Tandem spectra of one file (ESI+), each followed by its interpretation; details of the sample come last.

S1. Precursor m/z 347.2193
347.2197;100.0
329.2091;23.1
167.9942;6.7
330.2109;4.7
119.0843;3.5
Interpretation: Best ion formula, uncertain: C19H32NaO4+. Confidence 0.83. Retention time: 11.5 min.
Assigned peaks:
  m/z 347.2197 precursor
  m/z 329.2091 C19H30NaO3+
  m/z 119.0843 C9H11+

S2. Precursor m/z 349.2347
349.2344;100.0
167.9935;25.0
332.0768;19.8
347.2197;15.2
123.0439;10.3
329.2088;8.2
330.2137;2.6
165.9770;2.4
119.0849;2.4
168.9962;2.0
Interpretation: Composition C19H34NaO4+; not identified further. Another ion of the same compound would help confirm this. Retention time: 11.6 min.

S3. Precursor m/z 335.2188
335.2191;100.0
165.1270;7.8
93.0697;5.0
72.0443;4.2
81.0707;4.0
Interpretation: Ion C18H32NaO4+, likely [M+Na]+ of C18H32O4; structure open. Another ion of the same compound would help confirm this. Confidence 0.79. Retention time: 11.7 min.
Assigned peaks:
  m/z 335.2191 precursor
  m/z 165.1270 C11H17O+
  m/z 93.0697 C7H9+

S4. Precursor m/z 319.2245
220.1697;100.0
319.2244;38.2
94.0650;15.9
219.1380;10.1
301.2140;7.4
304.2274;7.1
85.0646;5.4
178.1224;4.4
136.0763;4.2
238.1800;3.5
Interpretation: Fragments with one fitting formula: 94.0650 C6H8N+, 85.0646 C5H9O+. Formula: undetermined. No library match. Retention time: 11.7 min.

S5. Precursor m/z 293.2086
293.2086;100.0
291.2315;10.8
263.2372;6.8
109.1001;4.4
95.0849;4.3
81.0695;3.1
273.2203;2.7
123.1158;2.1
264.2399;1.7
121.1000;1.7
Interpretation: Composition C16H30NaO3+; not identified further. Another ion of the same compound would help confirm this. Retention time: 11.9 min.

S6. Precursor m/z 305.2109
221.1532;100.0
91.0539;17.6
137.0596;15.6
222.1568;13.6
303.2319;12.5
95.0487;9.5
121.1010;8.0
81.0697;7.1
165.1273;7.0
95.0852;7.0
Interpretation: Best ion formula, uncertain: C19H29O3+. Confidence 0.81. Retention time: 11.9 min.
Assigned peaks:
  m/z 221.1532 C14H21O2+
  m/z 165.1273 C11H17O+
  m/z 137.0596 C8H9O2+
  m/z 121.1010 C9H13+
  m/z 95.0852 C7H11+
  m/z 95.0487 C6H7O+
  m/z 91.0539 C7H7+
  m/z 81.0697 C6H9+

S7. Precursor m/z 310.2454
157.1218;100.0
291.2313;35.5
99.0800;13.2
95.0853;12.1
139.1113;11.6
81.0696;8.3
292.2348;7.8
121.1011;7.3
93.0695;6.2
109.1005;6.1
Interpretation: Ion C19H33O3+, likely [M+H]+ of C19H32O3; structure open. The selected precursor is its M+1 isotope peak. Confidence 0.89. Retention time: 11.9 min.

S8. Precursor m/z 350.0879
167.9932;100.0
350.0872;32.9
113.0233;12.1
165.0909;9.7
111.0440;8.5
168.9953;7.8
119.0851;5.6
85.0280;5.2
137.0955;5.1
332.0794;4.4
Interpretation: Fragments with one fitting formula: 165.0909 C10H13O2+, 137.0955 C9H13O+, 119.0851 C9H11+, 113.0233 C5H5O3+, 111.0440 C6H7O2+, 85.0280 C4H5O2+. Ranked ion formulas (unconfirmed): C17H20NO3S2+ (score 0.21, explains 89%). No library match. Retention time: 11.9 min.

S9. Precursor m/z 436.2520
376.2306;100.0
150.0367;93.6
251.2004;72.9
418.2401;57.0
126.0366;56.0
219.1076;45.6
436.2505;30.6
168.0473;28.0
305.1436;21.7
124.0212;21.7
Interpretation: Losses from the precursor: H2O to 418.2401, C2H4O2 to 376.2306. Ranked ion formulas (unconfirmed): C24H38NO4S+ (score 0.54, explains 86%). The first would be C24H37NO4S as [M+H]+. If C24H38NO4S+: peaks explained: 418.2401 C24H36NO3S+, 376.2306 C22H34NO2S+, 251.2004 C16H27O2+, 168.0473 C8H10NOS+, 150.0367 C8H8NS+, 126.0366 C6H8NS+, 124.0212 C6H6NS+. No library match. Retention time: 12.0 min.

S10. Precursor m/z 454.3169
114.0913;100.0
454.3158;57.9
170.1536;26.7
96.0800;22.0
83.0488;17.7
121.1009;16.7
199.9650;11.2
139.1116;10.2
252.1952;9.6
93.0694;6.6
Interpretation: Fragments with one fitting formula: 170.1536 C10H20NO+, 139.1116 C9H15O+, 121.1009 C9H13+, 114.0913 C6H12NO+, 96.0800 C6H10N+, 93.0694 C7H9+, 83.0488 C5H7O+. Ranked ion formulas (unconfirmed): C25H44NO6+ (score 0.33, explains 83%). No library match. Retention time: 12.3 min.

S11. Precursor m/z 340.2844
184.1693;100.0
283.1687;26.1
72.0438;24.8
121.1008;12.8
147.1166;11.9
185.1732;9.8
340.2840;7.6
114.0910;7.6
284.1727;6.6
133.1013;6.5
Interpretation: Best ion formula, uncertain: C20H38NO3+. Confidence 0.73. Retention time: 12.3 min.
Assigned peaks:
  m/z 340.2840 precursor
  m/z 184.1693 C11H22NO+
  m/z 147.1166 C11H15+
  m/z 133.1013 C10H13+
  m/z 121.1008 C9H13+
  m/z 114.0910 C6H12NO+
  m/z 72.0438 C3H6NO+

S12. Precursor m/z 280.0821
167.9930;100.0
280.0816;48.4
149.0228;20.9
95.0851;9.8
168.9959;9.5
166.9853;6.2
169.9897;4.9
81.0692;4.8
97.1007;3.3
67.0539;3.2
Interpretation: Best ion formula, uncertain: C14H18NOS2+. Class: Benzothiazoles. Confidence 0.63. Retention time: 12.4 min.
Assigned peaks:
  m/z 280.0816 precursor
  m/z 167.9930 C7H6NS2+
  m/z 95.0851 C7H11+
  m/z 81.0692 C6H9+

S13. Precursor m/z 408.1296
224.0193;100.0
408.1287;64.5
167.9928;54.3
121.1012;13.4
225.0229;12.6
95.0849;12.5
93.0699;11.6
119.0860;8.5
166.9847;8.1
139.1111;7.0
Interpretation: Fragments with one fitting formula: 139.1111 C9H15O+, 121.1012 C9H13+, 95.0849 C7H11+, 93.0699 C7H9+. Formula: undetermined. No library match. Retention time: 12.4 min.

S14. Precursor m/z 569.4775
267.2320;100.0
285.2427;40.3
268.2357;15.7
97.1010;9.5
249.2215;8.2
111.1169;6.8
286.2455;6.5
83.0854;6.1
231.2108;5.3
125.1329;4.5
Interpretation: Best ion formula, uncertain: C34H65O6+. Confidence 0.69. Retention time: 12.5 min.
Assigned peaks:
  m/z 285.2427 C17H33O3+
  m/z 267.2320 C17H31O2+
  m/z 249.2215 C17H29O+
  m/z 231.2108 C17H27+
  m/z 125.1329 C9H17+
  m/z 111.1169 C8H15+
  m/z 97.1010 C7H13+
  m/z 83.0854 C6H11+

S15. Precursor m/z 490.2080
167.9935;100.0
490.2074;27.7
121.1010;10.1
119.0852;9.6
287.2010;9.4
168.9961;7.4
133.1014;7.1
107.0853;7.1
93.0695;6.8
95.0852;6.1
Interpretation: Fragments with one fitting formula: 133.1014 C10H13+, 121.1010 C9H13+, 119.0852 C9H11+, 107.0853 C8H11+, 95.0852 C7H11+, 93.0695 C7H9+. Formula: undetermined. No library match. Retention time: 12.6 min.

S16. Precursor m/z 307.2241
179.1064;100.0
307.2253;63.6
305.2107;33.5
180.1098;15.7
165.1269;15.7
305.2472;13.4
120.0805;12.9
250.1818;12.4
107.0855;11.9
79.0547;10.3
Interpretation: Fragments with one fitting formula: 107.0855 C8H11+, 79.0547 C6H7+. Formula: undetermined. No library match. Retention time: 12.7 min.

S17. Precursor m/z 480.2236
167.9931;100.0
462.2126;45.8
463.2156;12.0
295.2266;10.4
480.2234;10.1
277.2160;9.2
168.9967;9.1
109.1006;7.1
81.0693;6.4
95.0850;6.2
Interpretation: Ion C25H38NO4S2+, likely [M+H]+ of C25H37NO4S2; structure open. Class: Benzothiazoles. Confidence 0.76. Retention time: 12.7 min.
Assigned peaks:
  m/z 480.2234 precursor
  m/z 462.2126 C25H36NO3S2+
  m/z 295.2266 C18H31O3+
  m/z 277.2160 C18H29O2+
  m/z 167.9931 C7H6NS2+
  m/z 109.1006 C8H13+
  m/z 95.0850 C7H11+
  m/z 81.0693 C6H9+

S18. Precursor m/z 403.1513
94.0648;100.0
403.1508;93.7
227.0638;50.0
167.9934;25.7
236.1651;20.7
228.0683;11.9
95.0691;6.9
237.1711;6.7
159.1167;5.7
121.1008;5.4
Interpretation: Fragments with one fitting formula: 159.1167 C12H15+, 121.1008 C9H13+, 94.0648 C6H8N+. Formula: undetermined. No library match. Retention time: 12.8 min.

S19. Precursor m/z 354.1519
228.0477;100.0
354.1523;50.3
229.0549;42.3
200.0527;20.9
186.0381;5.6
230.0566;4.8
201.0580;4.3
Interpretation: Ranked ion formulas (unconfirmed): C21H24NO2S+ (score 0.52, explains 76%); C15H25NNaO7+ (score 0.18, explains 76%). The first would be C21H23NO2S as [M+H]+. If C21H24NO2S+: fragments: 228.0477 C13H10NOS+, 200.0527 C12H10NS+. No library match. Retention time: 12.9 min.

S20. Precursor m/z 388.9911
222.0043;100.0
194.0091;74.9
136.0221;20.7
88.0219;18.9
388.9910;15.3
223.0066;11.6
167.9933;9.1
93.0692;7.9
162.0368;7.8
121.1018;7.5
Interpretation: Fragments with one fitting formula: 93.0692 C7H9+. Formula: undetermined. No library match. Retention time: 12.9 min.

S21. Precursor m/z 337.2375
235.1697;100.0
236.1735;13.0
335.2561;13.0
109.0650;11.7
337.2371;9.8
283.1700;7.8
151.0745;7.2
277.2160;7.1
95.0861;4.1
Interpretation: Best ion formula, uncertain: C20H33O4+. Retention time: 12.9 min.

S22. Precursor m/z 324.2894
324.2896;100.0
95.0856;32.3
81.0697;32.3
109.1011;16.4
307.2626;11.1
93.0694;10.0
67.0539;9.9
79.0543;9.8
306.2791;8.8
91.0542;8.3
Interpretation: Ion C20H38NO2+, likely [M+H]+ of C20H37NO2; structure open. Confidence 0.98. Retention time: 13.0 min.
Assigned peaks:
  m/z 324.2896 precursor
  m/z 307.2626 C20H35O2+
  m/z 306.2791 C20H36NO+
  m/z 109.1011 C8H13+
  m/z 95.0856 C7H11+
  m/z 93.0694 C7H9+
  m/z 91.0542 C7H7+
  m/z 81.0697 C6H9+
  m/z 79.0543 C6H7+
  m/z 67.0539 C5H7+

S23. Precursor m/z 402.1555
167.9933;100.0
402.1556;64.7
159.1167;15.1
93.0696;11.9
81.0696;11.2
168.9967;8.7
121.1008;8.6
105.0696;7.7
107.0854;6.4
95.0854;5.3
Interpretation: Fragments with one fitting formula: 159.1167 C12H15+, 121.1008 C9H13+, 107.0854 C8H11+, 105.0696 C8H9+, 95.0854 C7H11+, 93.0696 C7H9+, 81.0696 C6H9+. Formula: undetermined. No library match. Retention time: 13.1 min.

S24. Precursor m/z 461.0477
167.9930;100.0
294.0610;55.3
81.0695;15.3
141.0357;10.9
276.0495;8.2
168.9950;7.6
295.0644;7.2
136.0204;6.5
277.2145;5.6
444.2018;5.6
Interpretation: Fragments with one fitting formula: 81.0695 C6H9+. Formula: undetermined. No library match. Retention time: 13.2 min.

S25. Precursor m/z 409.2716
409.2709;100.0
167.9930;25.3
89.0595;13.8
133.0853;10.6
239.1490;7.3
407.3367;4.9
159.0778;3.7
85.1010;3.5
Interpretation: Fragments with one fitting formula: 133.0853 C6H13O3+, 89.0595 C4H9O2+, 85.1010 C6H13+. Commonly read as 133.0853 (polyethylene glycol unit), 89.0595 (polyethylene glycol unit), though other structures fit. Formula: undetermined. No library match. Retention time: 13.2 min.

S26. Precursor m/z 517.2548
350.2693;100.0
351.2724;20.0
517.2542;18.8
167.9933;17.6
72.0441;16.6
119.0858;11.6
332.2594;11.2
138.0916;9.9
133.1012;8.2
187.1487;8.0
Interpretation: Fragments with one fitting formula: 138.0916 C8H12NO+, 133.1012 C10H13+, 119.0858 C9H11+, 72.0441 C3H6NO+. Formula: undetermined. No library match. Retention time: 13.2 min.

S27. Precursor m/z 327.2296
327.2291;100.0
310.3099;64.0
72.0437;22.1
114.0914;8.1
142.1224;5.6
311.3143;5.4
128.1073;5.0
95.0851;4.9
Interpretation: Fragments with one fitting formula: 142.1224 C8H16NO+, 128.1073 C7H14NO+, 114.0914 C6H12NO+, 95.0851 C7H11+, 72.0437 C3H6NO+. Formula: undetermined. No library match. Retention time: 13.3 min.

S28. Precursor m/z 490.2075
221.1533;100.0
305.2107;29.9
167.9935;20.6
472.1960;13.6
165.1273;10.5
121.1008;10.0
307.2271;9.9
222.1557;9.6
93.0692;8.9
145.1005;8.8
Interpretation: Losses from the precursor: H2O to 472.1960. Fragments with one fitting formula: 165.1273 C11H17O+, 145.1005 C11H13+, 121.1008 C9H13+, 93.0692 C7H9+. Formula: undetermined. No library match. Retention time: 13.3 min.

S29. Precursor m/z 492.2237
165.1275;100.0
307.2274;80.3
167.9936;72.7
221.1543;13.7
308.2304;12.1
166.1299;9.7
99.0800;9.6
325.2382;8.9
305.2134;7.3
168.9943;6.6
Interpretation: Fragments with one fitting formula: 165.1275 C11H17O+, 99.0800 C6H11O+. Formula: undetermined. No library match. Retention time: 13.4 min.

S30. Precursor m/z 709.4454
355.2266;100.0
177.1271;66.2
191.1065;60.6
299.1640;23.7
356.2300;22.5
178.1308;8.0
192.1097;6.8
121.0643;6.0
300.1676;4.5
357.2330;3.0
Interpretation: Ion C46H61O6+, likely [2M+H]+ of C23H30O3; structure open. Class: Benzene and substituted derivatives. Another ion of the same compound would help confirm this. Confidence 0.83. Retention time: 13.4 min.
Assigned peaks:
  m/z 355.2266 C23H31O3+
  m/z 299.1640 C19H23O3+
  m/z 191.1065 C12H15O2+
  m/z 177.1271 C12H17O+
  m/z 121.0643 C8H9O+

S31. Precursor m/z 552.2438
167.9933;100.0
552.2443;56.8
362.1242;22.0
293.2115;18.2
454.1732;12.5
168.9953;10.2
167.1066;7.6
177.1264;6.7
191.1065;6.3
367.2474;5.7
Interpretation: Fragments with one fitting formula: 167.1066 C10H15O2+. Ranked ion formulas (unconfirmed): C28H42NO6S2+ (score 0.34, explains 94%). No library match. Retention time: 13.5 min.

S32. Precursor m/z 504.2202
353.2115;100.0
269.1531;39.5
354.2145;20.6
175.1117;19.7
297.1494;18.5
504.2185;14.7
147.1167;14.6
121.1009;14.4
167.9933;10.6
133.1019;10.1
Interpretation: Fragments with one fitting formula: 147.1167 C11H15+, 121.1009 C9H13+. Formula: undetermined. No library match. Retention time: 13.5 min.

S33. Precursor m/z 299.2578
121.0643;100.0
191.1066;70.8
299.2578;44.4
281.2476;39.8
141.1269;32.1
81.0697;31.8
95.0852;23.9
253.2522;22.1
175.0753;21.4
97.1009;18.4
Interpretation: Ion C18H35O3+, likely [M+H]+ of C18H34O3; structure open. Confidence 0.77. Retention time: 13.5 min.
Assigned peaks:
  m/z 299.2578 precursor
  m/z 281.2476 C18H33O2+
  m/z 253.2522 C17H33O+
  m/z 141.1269 C9H17O+
  m/z 121.0643 C8H9O+
  m/z 97.1009 C7H13+
  m/z 95.0852 C7H11+
  m/z 81.0697 C6H9+

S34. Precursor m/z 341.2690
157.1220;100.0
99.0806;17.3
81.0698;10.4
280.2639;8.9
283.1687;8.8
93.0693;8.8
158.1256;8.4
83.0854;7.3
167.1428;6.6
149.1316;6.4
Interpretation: Best ion formula, uncertain: C20H37O4+. Confidence 0.69. Retention time: 13.5 min.
Structure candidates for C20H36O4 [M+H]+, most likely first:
  [(2S)-1-hexanoyloxypropan-2-yl] undec-10-enoate, C=CCCCCCCCCC(=O)OC(C)COC(=O)CCCCC 0.11
  something else 0.89
Assigned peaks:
  m/z 167.1428 C11H19O+
  m/z 157.1220 C9H17O2+
  m/z 149.1316 C11H17+
  m/z 99.0806 C6H11O+
  m/z 93.0693 C7H9+
  m/z 83.0854 C6H11+
  m/z 81.0698 C6H9+

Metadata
Organism: Burkholderia cenocepacia
MS platform: impact II
Run details: strain: J2315; extract: C18 SPE; medium: M9 minimal medium; method: positive mode, impact II
Project: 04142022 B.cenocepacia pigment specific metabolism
